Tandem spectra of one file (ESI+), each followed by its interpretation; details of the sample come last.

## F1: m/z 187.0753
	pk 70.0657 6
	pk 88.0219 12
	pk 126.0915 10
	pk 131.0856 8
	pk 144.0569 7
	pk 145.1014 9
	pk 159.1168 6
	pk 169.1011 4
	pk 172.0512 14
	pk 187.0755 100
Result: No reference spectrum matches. No confident formula. Low-mass fragments fit 131.0856 C10H11+, 126.0915 C7H12NO+, 70.0657 C4H8N+. Possible markers: 70.0657 (proline immonium). Eluted at 2.9 min.

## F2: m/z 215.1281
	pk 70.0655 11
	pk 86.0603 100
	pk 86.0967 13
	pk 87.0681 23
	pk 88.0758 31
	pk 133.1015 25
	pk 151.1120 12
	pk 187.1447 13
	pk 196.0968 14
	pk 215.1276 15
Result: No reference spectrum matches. No confident formula. Losses from the precursor: CH2O2 + H2O to 151.1120. Low-mass fragments fit 151.1120 C10H15O+, 86.0967 C5H12N+, 70.0655 C4H8N+. Eluted at 3.0 min.

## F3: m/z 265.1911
	pk 55.0549 24 C4H7+
	pk 72.0812 4 C4H10N+
	pk 74.0240 4 C2H4NO2+
	pk 83.0496 8 C5H7O+
	pk 101.0597 47 C5H9O2+
	pk 109.0762 10 C6H9N2+
	pk 135.0805 8 C9H11O+
	pk 165.1389 51 C10H17N2+
	pk 247.1332 5
	pk 265.1915 100 precursor
Result: Tentative composition C15H25N2O2+. Confidence 0.63. Eluted at 3.0 min.

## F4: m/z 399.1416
	pk 70.0654 2
	pk 86.0966 2
	pk 202.0601 22 C10H11NaO3+•
	pk 399.1422 100 precursor
Result: Tentative composition C20H24NaO7+. This scan alone may not settle the call. Confidence 0.82. Eluted at 3.0 min.
Chance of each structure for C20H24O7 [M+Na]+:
COc1cc(C(O)C(CO)Oc2ccc(CC=CO)cc2OC)ccc1O (0.06)
COc1cc(C(O)C(CO)Oc2ccc(C=CCO)cc2OC)ccc1O (0.04)
CC=Cc1cc(O)c(OC(C)C(O)c2cc(O)c(O)c(OC)c2)c(OC)c1 (in silico) (0.04)
other (0.86)

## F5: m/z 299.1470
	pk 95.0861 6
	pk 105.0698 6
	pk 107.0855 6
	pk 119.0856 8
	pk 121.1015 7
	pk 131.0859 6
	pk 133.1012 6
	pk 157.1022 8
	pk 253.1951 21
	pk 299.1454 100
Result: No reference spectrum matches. No confident formula. Low-mass fragments fit 133.1012 C10H13+, 131.0859 C10H11+, 121.1015 C9H13+, 119.0856 C9H11+, 107.0855 C8H11+, 105.0698 C8H9+, 95.0861 C7H11+. Eluted at 3.0 min.

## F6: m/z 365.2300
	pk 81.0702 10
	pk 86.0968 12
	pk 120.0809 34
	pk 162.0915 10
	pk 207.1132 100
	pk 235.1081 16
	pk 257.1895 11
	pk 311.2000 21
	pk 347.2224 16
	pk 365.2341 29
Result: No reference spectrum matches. No confident formula. Losses from the precursor: 3 H2O to 311.2000. Low-mass fragments fit 120.0809 C8H10N+, 86.0968 C5H12N+, 81.0702 C6H9+. Possible markers: 120.0809 (phenylalanine immonium). Eluted at 2.9 min.

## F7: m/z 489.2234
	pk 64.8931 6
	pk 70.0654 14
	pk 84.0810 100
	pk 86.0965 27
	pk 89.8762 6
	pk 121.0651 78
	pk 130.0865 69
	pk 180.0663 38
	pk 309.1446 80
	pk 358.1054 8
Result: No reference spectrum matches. Tentative formulas, best first: C25H33N2O8+ (score 0.71, explains 92%). If C25H33N2O8+: assigned ions: 309.1446 C15H21N2O5+, 180.0663 C9H10NO3+, 130.0865 C6H12NO2+, 121.0651 C8H9O+, 86.0965 C5H12N+, 84.0810 C5H10N+, 70.0654 C4H8N+. Eluted at 2.9 min.

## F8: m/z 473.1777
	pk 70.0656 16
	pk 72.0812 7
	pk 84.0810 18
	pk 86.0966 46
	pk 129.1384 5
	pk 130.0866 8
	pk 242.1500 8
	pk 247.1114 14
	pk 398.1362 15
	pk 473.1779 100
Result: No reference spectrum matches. No confident formula. Low-mass fragments fit 130.0866 C6H12NO2+, 129.1384 C7H17N2+, 86.0966 C5H12N+, 84.0810 C5H10N+, 72.0812 C4H10N+, 70.0656 C4H8N+. Possible markers: 86.0966 (leucine or isoleucine immonium), 84.0810 (lysine or pipecolate immonium), 70.0656 (proline immonium). Eluted at 2.9 min.

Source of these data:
Organism: Rattus norvegicus
Mass spectrometer: Q Exactive
Preparation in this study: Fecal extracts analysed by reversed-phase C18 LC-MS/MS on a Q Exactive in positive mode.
Material: feces
Treatment: prebiotic diet
Setting: normal light-dark cycle
Title: ONR Primary - Rat - fecal
Keywords: ONR, Stool, metabolomics, sleep, GNPS
Accession: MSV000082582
